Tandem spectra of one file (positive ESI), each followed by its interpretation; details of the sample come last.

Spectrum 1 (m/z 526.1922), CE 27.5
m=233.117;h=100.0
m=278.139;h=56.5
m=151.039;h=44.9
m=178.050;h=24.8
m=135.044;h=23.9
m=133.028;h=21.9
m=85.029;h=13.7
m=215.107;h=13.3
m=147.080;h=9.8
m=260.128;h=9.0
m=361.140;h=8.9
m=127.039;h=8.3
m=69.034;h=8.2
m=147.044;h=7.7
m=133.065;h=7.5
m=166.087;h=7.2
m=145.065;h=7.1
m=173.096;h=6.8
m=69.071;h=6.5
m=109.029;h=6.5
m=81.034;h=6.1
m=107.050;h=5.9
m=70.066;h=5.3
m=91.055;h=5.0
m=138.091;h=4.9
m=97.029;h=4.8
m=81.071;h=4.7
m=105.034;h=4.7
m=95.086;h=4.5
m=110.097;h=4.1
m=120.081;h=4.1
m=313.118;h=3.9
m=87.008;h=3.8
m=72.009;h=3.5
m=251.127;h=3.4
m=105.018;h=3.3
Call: Ion C24H32NO12+, likely [M+H]+ of C24H31NO12; structure open. (p = 0.85).
Peak assignments: 278.139 = C15H20NO4+; 260.128 = C15H18NO3+; 233.117 = C14H17O3+; 215.107 = C14H15O2+; 178.050 = C9H8NO3+; 173.096 = C12H13O+; 166.087 = C9H12NO2+; 151.039 = C8H7O3+; 147.080 = C10H11O+; 147.044 = C9H7O2+; 145.065 = C10H9O+; 138.091 = C8H12NO+; 135.044 = C8H7O2+; 133.065 = C9H9O+; 133.028 = C8H5O2+; 127.039 = C6H7O3+; 120.081 = C8H10N+; 110.097 = C7H12N+; 109.029 = C6H5O2+; 107.050 = C7H7O+; 105.034 = C7H5O+; 97.029 = C5H5O2+; 95.086 = C7H11+; 91.055 = C7H7+; 85.029 = C4H5O2+; 81.071 = C6H9+; 81.034 = C5H5O+; 70.066 = C4H8N+; 69.071 = C5H9+; 69.034 = C4H5O+

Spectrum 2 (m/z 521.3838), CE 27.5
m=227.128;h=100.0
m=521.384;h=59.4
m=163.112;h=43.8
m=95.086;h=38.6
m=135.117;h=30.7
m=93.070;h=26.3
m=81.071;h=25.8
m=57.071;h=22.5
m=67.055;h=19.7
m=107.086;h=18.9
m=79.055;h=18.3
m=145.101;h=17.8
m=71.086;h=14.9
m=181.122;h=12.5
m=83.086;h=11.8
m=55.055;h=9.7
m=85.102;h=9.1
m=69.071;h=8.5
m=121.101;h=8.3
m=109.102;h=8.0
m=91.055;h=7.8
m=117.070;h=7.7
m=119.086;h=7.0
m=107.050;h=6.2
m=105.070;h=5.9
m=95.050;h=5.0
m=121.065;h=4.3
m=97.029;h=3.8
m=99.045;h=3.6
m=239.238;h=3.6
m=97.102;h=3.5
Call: Best ion formula, uncertain: C31H53O6+. (p = 0.81).
Peak assignments: 521.384 = C31H53O6+ (precursor); 227.128 = C12H19O4+; 181.122 = C11H17O2+; 163.112 = C11H15O+; 145.101 = C11H13+; 135.117 = C10H15+; 121.101 = C9H13+; 121.065 = C8H9O+; 119.086 = C9H11+; 117.070 = C9H9+; 109.102 = C8H13+; 107.086 = C8H11+; 107.050 = C7H7O+; 105.070 = C8H9+; 95.086 = C7H11+; 95.050 = C6H7O+; 93.070 = C7H9+; 91.055 = C7H7+; 85.102 = C6H13+; 83.086 = C6H11+; 81.071 = C6H9+; 79.055 = C6H7+; 71.086 = C5H11+; 69.071 = C5H9+; 67.055 = C5H7+; 57.071 = C4H9+; 55.055 = C4H7+

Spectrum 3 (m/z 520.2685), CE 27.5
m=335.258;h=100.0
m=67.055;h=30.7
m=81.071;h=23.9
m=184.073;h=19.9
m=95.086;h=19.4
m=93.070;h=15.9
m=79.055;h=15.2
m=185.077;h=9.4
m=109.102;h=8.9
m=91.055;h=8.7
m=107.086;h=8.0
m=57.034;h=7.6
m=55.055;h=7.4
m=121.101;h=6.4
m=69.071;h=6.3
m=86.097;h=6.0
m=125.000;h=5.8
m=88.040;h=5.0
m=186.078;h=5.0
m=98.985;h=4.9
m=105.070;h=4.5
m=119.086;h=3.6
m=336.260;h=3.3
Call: Tentatively the lipid LPS 18:3 (C24H42NO9P, [M+H]+). (p = 0.51).
Peak assignments: 335.258 = C21H35O3+ (C3H8NO6P lost); 184.073 = C5H15NO4P+; 125.000 = C2H6O4P+; 121.101 = C9H13+; 109.102 = C8H13+; 107.086 = C8H11+; 105.070 = C8H9+; 98.985 = H4O4P+; 95.086 = C7H11+; 93.070 = C7H9+; 91.055 = C7H7+; 88.040 = C3H6NO2+; 86.097 = C5H12N+; 81.071 = C6H9+; 79.055 = C6H7+; 69.071 = C5H9+; 67.055 = C5H7+; 57.034 = C3H5O+; 55.055 = C4H7+

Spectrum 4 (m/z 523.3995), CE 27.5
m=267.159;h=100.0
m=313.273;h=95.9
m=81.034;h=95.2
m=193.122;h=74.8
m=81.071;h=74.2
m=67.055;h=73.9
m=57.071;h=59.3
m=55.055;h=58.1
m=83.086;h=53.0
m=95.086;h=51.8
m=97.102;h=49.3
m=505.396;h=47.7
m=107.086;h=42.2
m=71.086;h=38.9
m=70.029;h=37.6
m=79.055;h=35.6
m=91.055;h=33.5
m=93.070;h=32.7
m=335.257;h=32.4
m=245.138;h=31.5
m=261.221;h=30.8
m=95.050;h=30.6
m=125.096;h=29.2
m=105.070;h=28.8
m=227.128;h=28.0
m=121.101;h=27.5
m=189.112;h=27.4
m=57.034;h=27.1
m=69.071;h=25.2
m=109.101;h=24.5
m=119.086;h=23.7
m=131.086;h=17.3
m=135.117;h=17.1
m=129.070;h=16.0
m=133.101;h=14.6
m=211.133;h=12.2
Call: Ion C31H55O6+, likely [M+H]+ of C31H54O6; structure open. (p = 0.80).
Peak assignments: 267.159 = C15H23O4+; 261.221 = C18H29O+; 245.138 = C12H21O5+; 227.128 = C12H19O4+; 211.133 = C12H19O3+; 193.122 = C12H17O2+; 189.112 = C9H17O4+; 135.117 = C10H15+; 133.101 = C10H13+; 131.086 = C10H11+; 129.070 = C10H9+; 125.096 = C8H13O+; 121.101 = C9H13+; 119.086 = C9H11+; 109.101 = C8H13+; 107.086 = C8H11+; 105.070 = C8H9+; 97.102 = C7H13+; 95.086 = C7H11+; 95.050 = C6H7O+; 93.070 = C7H9+; 91.055 = C7H7+; 83.086 = C6H11+; 81.071 = C6H9+; 81.034 = C5H5O+; 79.055 = C6H7+; 71.086 = C5H11+; 69.071 = C5H9+; 67.055 = C5H7+; 57.071 = C4H9+; 57.034 = C3H5O+; 55.055 = C4H7+

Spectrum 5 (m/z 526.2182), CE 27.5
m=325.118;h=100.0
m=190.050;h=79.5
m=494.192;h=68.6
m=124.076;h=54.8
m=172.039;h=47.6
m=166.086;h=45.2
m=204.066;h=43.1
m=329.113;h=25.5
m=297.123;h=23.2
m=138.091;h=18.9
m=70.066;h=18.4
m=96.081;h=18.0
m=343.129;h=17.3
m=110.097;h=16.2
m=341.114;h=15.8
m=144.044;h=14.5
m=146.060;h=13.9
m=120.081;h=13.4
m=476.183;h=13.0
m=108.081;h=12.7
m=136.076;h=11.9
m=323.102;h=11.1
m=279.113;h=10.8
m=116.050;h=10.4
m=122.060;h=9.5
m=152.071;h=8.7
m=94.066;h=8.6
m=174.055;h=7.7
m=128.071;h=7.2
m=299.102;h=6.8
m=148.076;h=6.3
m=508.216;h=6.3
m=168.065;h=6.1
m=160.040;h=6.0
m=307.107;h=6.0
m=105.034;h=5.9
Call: Ion C27H32N3O8+, likely [M+H]+ of C27H31N3O8; structure open. (p = 0.78).
Peak assignments: 494.192 = C26H28N3O7+ (CH4O lost); 476.183 = C26H26N3O6+ (CH6O2 lost); 343.129 = C18H19N2O5+ (C9H13NO3 lost); 341.114 = C18H17N2O5+ (C9H15NO3 lost); 329.113 = C17H17N2O5+ (C10H15NO3 lost); 325.118 = C18H17N2O4+; 323.102 = C18H15N2O4+; 307.107 = C18H15N2O3+; 297.123 = C17H17N2O3+; 279.113 = C17H15N2O2+; 204.066 = C11H10NO3+; 190.050 = C10H8NO3+; 174.055 = C10H8NO2+; 172.039 = C10H6NO2+; 168.065 = C8H10NO3+; 166.086 = C9H12NO2+; 160.040 = C9H6NO2+; 152.071 = C8H10NO2+; 148.076 = C9H10NO+; 146.060 = C9H8NO+; 144.044 = C9H6NO+; 138.091 = C8H12NO+; 136.076 = C8H10NO+; 128.071 = C6H10NO2+; 124.076 = C7H10NO+; 122.060 = C7H8NO+; 120.081 = C8H10N+; 116.050 = C8H6N+; 110.097 = C7H12N+; 108.081 = C7H10N+; 105.034 = C7H5O+; 96.081 = C6H10N+; 94.066 = C6H8N+; 70.066 = C4H8N+

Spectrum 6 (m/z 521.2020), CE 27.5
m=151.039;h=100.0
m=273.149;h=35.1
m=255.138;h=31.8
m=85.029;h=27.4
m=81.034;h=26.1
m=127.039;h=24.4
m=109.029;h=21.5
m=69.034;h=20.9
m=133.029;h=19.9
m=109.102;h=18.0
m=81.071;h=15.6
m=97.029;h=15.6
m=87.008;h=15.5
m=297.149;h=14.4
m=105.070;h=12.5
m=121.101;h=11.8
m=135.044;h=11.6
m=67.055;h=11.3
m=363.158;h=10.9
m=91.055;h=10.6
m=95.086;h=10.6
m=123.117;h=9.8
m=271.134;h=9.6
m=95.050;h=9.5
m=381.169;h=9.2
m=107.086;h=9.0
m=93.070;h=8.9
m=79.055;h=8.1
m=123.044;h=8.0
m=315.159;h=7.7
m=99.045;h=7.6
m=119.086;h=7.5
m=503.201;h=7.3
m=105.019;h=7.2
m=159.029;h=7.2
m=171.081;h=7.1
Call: Ion C26H33O11+, likely [M+H]+ of C26H32O11; structure open. (p = 0.81).
Peak assignments: 315.159 = C19H23O4+; 297.149 = C19H21O3+; 273.149 = C17H21O3+; 271.134 = C17H19O3+; 255.138 = C17H19O2+; 171.081 = C12H11O+; 159.029 = C6H7O5+; 151.039 = C8H7O3+; 135.044 = C8H7O2+; 133.029 = C8H5O2+; 127.039 = C6H7O3+; 123.117 = C9H15+; 123.044 = C7H7O2+; 121.101 = C9H13+; 119.086 = C9H11+; 109.102 = C8H13+; 109.029 = C6H5O2+; 107.086 = C8H11+; 105.070 = C8H9+; 105.019 = C3H5O4+; 99.045 = C5H7O2+; 97.029 = C5H5O2+; 95.086 = C7H11+; 95.050 = C6H7O+; 93.070 = C7H9+; 91.055 = C7H7+; 87.008 = C3H3O3+; 85.029 = C4H5O2+; 81.071 = C6H9+; 81.034 = C5H5O+; 79.055 = C6H7+; 69.034 = C4H5O+; 67.055 = C5H7+

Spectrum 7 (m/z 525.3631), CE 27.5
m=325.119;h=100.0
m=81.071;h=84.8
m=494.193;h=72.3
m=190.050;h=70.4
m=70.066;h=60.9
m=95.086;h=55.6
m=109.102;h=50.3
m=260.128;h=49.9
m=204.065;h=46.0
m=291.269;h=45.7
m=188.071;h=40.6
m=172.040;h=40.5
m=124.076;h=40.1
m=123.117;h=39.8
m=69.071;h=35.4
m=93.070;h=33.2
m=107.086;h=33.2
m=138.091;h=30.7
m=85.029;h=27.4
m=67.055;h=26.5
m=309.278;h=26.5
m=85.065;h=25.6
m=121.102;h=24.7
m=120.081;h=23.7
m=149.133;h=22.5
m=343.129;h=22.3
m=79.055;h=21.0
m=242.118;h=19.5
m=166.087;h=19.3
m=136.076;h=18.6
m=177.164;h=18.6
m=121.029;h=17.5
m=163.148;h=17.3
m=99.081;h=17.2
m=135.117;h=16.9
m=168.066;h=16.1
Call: By mass alone: 168.066 C8H10NO3+, 166.087 C9H12NO2+, 163.148 C12H19+, 149.133 C11H17+, 138.091 C8H12NO+, 136.076 C8H10NO+, 135.117 C10H15+, 124.076 C7H10NO+, 123.117 C9H15+, 121.102 C9H13+, 120.081 C8H10N+, 109.102 C8H13+, 107.086 C8H11+, 99.081 C6H11O+, 95.086 C7H11+, 93.070 C7H9+, 85.029 C4H5O2+. Possible markers: 136.076 (tyrosine immonium), 120.081 (phenylalanine immonium).

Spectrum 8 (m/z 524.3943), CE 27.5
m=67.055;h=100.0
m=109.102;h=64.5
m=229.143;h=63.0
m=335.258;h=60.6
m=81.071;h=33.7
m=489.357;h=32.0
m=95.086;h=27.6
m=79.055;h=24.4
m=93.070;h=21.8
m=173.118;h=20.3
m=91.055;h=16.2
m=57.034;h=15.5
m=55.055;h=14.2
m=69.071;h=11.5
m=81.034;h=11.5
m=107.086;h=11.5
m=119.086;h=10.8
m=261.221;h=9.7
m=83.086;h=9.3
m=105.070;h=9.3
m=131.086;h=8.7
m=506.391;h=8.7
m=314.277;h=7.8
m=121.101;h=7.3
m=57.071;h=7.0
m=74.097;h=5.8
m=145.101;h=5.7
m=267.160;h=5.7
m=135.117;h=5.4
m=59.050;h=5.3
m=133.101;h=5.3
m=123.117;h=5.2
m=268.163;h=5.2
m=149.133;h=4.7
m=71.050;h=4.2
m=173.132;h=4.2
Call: Best ion formula, uncertain: C30H54NO6+.
Peak assignments: 489.357 = C30H49O5+ (H2O + NH3 lost); 335.258 = C21H35O3+ (C9H19NO3 lost); 267.160 = C15H23O4+; 261.221 = C18H29O+; 229.143 = C12H21O4+; 173.132 = C13H17+; 173.118 = C9H17O3+; 149.133 = C11H17+; 145.101 = C11H13+; 135.117 = C10H15+; 133.101 = C10H13+; 131.086 = C10H11+; 123.117 = C9H15+; 121.101 = C9H13+; 119.086 = C9H11+; 109.102 = C8H13+; 107.086 = C8H11+; 105.070 = C8H9+; 95.086 = C7H11+; 93.070 = C7H9+; 91.055 = C7H7+; 83.086 = C6H11+; 81.071 = C6H9+; 81.034 = C5H5O+; 79.055 = C6H7+; 71.050 = C4H7O+; 69.071 = C5H9+; 67.055 = C5H7+; 59.050 = C3H7O+; 57.071 = C4H9+; 57.034 = C3H5O+; 55.055 = C4H7+

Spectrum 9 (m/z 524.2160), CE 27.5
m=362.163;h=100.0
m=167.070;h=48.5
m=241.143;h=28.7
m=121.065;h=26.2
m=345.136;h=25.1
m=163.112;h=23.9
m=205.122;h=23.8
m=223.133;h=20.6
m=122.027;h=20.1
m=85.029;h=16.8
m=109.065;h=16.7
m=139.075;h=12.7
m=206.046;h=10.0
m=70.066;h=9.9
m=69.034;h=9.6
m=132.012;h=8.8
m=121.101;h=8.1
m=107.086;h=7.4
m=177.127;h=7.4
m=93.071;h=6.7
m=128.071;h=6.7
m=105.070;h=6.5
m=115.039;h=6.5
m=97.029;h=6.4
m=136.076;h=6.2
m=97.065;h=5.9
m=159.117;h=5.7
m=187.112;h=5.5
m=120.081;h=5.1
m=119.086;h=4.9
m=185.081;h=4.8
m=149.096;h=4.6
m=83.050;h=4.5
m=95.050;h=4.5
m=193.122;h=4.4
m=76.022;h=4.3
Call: Best ion formula, uncertain: C22H38NO11S+. (p = 0.69).
Peak assignments: 362.163 = C16H28NO6S+ (C6H10O5 lost); 345.136 = C16H25O6S+ (C6H13NO5 lost); 241.143 = C13H21O4+; 223.133 = C13H19O3+; 205.122 = C13H17O2+; 193.122 = C12H17O2+; 187.112 = C13H15O+; 185.081 = C9H13O4+; 177.127 = C12H17O+; 167.070 = C9H11O3+; 163.112 = C11H15O+; 159.117 = C12H15+; 149.096 = C10H13O+; 139.075 = C8H11O2+; 136.076 = C8H10NO+; 132.012 = C4H6NO2S+; 128.071 = C6H10NO2+; 122.027 = C3H8NO2S+; 121.101 = C9H13+; 121.065 = C8H9O+; 120.081 = C8H10N+; 119.086 = C9H11+; 115.039 = C5H7O3+; 109.065 = C7H9O+; 107.086 = C8H11+; 105.070 = C8H9+; 97.065 = C6H9O+; 97.029 = C5H5O2+; 95.050 = C6H7O+; 93.071 = C7H9+; 85.029 = C4H5O2+; 83.050 = C5H7O+; 76.022 = C2H6NS+; 70.066 = C4H8N+; 69.034 = C4H5O+

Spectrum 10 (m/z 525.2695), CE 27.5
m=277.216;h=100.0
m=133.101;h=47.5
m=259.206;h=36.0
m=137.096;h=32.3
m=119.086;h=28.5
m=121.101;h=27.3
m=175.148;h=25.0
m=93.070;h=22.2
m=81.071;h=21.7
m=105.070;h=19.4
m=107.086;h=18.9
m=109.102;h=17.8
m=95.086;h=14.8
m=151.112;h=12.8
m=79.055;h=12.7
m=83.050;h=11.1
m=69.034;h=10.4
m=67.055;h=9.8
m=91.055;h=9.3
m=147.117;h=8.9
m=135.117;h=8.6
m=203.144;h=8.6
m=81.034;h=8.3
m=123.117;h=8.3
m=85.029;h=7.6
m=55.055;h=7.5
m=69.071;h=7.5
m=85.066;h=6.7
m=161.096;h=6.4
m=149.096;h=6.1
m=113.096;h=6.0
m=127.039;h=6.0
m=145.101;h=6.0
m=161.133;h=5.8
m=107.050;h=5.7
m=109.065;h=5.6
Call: Best ion formula, uncertain: C27H41O10+. (p = 0.81).
Peak assignments: 277.216 = C18H29O2+; 259.206 = C18H27O+; 203.144 = C14H19O+; 175.148 = C13H19+; 161.133 = C12H17+; 161.096 = C11H13O+; 151.112 = C10H15O+; 149.096 = C10H13O+; 147.117 = C11H15+; 145.101 = C11H13+; 137.096 = C9H13O+; 135.117 = C10H15+; 133.101 = C10H13+; 127.039 = C6H7O3+; 123.117 = C9H15+; 121.101 = C9H13+; 119.086 = C9H11+; 113.096 = C7H13O+; 109.102 = C8H13+; 109.065 = C7H9O+; 107.086 = C8H11+; 107.050 = C7H7O+; 105.070 = C8H9+; 95.086 = C7H11+; 93.070 = C7H9+; 91.055 = C7H7+; 85.066 = C5H9O+; 85.029 = C4H5O2+; 83.050 = C5H7O+; 81.071 = C6H9+; 81.034 = C5H5O+; 79.055 = C6H7+; 69.071 = C5H9+; 69.034 = C4H5O+; 67.055 = C5H7+; 55.055 = C4H7+

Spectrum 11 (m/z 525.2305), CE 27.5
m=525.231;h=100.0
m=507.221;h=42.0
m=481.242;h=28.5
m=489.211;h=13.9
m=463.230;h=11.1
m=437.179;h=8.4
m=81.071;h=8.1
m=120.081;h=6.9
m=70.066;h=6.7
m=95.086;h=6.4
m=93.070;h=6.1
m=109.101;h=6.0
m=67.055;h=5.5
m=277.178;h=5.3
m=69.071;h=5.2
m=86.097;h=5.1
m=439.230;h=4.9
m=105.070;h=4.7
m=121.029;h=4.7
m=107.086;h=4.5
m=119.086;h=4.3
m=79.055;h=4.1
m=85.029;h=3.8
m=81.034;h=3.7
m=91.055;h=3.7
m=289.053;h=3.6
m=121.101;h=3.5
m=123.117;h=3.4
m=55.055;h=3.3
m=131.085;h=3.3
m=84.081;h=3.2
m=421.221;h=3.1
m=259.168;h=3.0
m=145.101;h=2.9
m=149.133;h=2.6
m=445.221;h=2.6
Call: Neutral losses: H2O to 507.221, 2 H2O to 489.211, CO2 to 481.242, C3H2O3 to 439.230. By mass alone: 145.101 C11H13+, 131.085 C10H11+, 123.117 C9H15+, 121.101 C9H13+, 120.081 C8H10N+, 119.086 C9H11+, 109.101 C8H13+, 107.086 C8H11+, 105.070 C8H9+, 95.086 C7H11+, 93.070 C7H9+, 91.055 C7H7+, 85.029 C4H5O2+. Possible markers: 120.081 (phenylalanine immonium).

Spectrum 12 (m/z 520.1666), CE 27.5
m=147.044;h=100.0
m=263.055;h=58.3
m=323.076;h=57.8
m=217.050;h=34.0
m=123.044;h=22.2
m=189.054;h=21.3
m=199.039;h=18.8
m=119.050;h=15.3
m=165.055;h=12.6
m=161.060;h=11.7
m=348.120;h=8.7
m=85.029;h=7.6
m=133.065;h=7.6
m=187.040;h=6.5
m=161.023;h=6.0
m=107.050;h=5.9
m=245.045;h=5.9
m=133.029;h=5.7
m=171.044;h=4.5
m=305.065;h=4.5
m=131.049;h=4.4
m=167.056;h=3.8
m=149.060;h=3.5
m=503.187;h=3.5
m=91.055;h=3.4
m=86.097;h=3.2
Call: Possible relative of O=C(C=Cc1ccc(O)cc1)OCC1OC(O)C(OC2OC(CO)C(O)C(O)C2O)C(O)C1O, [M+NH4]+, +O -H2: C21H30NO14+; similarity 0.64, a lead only. By mass alone: 123.044 C7H7O2+, 107.050 C7H7O+, 85.029 C4H5O2+.

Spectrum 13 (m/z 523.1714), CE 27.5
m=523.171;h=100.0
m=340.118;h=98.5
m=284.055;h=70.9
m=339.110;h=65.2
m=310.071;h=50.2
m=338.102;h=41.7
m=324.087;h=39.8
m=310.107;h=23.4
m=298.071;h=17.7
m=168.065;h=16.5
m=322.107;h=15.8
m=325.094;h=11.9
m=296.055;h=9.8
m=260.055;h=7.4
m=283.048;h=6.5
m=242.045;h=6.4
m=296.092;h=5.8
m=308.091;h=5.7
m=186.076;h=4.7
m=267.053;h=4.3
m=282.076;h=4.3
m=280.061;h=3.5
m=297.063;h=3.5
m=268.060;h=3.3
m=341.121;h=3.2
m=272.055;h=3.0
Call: Candidate ion formulas, none certain: C27H27N2O9+ (93% of fragment height). By mass alone: 168.065 C8H10NO3+.

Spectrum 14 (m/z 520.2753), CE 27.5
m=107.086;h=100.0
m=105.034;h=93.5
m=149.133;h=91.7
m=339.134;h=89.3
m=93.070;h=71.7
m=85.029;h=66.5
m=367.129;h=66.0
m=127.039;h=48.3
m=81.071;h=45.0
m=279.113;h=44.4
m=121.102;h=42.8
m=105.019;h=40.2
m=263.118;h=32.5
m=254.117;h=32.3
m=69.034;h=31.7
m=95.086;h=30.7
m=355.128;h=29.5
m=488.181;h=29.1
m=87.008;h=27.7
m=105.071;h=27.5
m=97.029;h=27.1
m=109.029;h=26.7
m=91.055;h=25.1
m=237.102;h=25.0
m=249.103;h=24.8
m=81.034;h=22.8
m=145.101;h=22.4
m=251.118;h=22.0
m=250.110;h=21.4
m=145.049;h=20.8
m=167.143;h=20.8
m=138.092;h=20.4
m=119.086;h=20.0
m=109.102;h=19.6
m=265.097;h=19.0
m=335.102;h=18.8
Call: Best ion formula, uncertain: C24H42NO11+. (p = 0.81).
Peak assignments: 254.117 = C16H16NO2+; 167.143 = C11H19O+; 149.133 = C11H17+; 145.101 = C11H13+; 145.049 = C6H9O4+; 138.092 = C8H12NO+; 127.039 = C6H7O3+; 121.102 = C9H13+; 119.086 = C9H11+; 109.102 = C8H13+; 109.029 = C6H5O2+; 107.086 = C8H11+; 105.071 = C8H9+; 105.034 = C7H5O+; 105.019 = C3H5O4+; 97.029 = C5H5O2+; 95.086 = C7H11+; 93.070 = C7H9+; 91.055 = C7H7+; 87.008 = C3H3O3+; 85.029 = C4H5O2+; 81.071 = C6H9+; 81.034 = C5H5O+; 69.034 = C4H5O+

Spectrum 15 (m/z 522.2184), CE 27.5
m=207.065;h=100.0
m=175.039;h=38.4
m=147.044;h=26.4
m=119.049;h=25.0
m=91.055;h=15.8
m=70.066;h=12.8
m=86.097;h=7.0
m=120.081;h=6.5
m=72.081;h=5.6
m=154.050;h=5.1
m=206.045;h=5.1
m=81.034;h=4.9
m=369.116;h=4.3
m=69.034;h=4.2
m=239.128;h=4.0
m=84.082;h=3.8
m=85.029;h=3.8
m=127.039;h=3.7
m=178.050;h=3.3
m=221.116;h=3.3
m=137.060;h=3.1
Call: Ion C22H36NO13+, likely [M+NH4]+ of C22H32O13; structure open. (p = 0.84).
Ranked candidates for C22H32O13 [M+NH4]+: COc1cc(C=CC(=O)OCC2OC(OCC(O)C(C)(O)CO)C(O)C(O)C2O)cc(OC)c1O 20%; COc1cc(C=CC(=O)OCC2OC(OCC(C)(O)C(O)CO)C(O)C(O)C2O)cc(OC)c1O 14%; other 66%
Peak assignments: 239.128 = C13H19O4+; 207.065 = C11H11O4+; 206.045 = C10H8NO4+; 175.039 = C10H7O3+; 154.050 = C7H8NO3+; 147.044 = C9H7O2+; 119.049 = C8H7O+; 91.055 = C7H7+; 81.034 = C5H5O+; 69.034 = C4H5O+

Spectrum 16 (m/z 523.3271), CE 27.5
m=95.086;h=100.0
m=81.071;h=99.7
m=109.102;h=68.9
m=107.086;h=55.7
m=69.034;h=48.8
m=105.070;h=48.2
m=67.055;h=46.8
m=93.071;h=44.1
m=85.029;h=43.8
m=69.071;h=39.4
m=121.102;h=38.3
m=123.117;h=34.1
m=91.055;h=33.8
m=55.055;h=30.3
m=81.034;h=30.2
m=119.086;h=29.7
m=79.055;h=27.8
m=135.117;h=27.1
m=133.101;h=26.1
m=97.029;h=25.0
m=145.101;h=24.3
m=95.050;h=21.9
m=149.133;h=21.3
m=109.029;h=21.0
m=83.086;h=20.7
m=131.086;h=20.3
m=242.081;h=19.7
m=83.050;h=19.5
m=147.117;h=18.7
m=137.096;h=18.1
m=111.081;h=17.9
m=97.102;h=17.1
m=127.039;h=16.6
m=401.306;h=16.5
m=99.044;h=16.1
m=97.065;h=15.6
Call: By mass alone: 149.133 C11H17+, 145.101 C11H13+, 137.096 C9H13O+, 135.117 C10H15+, 133.101 C10H13+, 131.086 C10H11+, 127.039 C6H7O3+, 123.117 C9H15+, 121.102 C9H13+, 119.086 C9H11+, 111.081 C7H11O+, 109.102 C8H13+, 109.029 C6H5O2+, 107.086 C8H11+, 105.070 C8H9+, 99.044 C5H7O2+, 97.102 C7H13+, 97.065 C6H9O+, 95.086 C7H11+, 91.055 C7H7+. Possible markers: 91.055 (benzyl or tropylium).

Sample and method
Source given for the study: Citrus trifoliata
Mass spectrometer: Q Exactive
Data set: Reference metabolome of Citrus trifoliata, several tissues, redundant spectra removed
